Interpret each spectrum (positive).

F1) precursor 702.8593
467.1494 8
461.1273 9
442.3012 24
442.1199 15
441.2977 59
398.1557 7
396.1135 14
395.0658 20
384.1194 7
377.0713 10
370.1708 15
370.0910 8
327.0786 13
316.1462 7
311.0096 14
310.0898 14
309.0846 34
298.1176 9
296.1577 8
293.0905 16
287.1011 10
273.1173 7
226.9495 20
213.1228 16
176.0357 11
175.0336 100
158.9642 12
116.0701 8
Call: By mass alone: 116.0701 C5H10NO2+. Retention time: 96 s.

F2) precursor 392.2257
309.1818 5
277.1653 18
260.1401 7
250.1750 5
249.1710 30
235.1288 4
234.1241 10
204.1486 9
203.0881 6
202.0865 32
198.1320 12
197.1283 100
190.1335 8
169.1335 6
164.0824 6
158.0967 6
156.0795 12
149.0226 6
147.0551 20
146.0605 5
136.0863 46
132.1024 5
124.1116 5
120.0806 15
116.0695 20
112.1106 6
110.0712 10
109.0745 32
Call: By mass alone: 120.0806 C8H10N+, 116.0695 C5H10NO2+, 112.1106 C7H14N+. Retention time: 127 s.

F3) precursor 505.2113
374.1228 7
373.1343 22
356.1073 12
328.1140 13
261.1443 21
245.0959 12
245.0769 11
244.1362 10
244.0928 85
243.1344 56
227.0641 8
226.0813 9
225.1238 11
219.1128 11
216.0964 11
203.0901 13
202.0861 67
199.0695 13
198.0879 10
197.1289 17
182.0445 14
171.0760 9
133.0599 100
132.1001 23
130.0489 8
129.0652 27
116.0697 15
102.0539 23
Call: Ion C20H33N4O11+, likely [M+H]+ of C20H32N4O11; structure open. A better scan would help confirm this. (p = 0.87). Retention time: 133 s.

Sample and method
Source: Photorhabdus or Xenorhabdus
Acquired on: impact
Preparation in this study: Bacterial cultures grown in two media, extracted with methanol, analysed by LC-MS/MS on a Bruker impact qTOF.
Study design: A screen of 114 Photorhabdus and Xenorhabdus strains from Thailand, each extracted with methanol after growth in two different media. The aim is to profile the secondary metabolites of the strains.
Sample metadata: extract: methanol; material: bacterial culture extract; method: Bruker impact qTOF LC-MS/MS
Title: PhotoXeno Thai screen
Keywords: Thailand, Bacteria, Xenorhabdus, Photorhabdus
